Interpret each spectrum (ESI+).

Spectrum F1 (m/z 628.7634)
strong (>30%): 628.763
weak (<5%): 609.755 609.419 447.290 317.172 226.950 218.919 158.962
Likely inorganic or metal-containing ion. A better scan would help confirm this. Retention 639 s.

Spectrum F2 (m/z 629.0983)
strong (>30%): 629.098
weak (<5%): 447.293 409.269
Likely inorganic or metal-containing ion. A better scan would help confirm this. Retention 644 s.

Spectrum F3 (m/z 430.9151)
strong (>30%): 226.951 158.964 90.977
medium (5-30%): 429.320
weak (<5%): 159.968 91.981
Likely inorganic or metal-containing ion. Retention 645 s.

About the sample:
Source: Homo sapiens
Mass spectrometer: impact
Run details: method: C18 reverse phase, positive ESI, Bruker Maxis Impact; extract: methanol-water (1:1); material: feces; clinical group: type 1 diabetes
Study: SEED Grants - - Fecal
Keywords: GNPS, SEED Grants, Metabolomics, Fecal
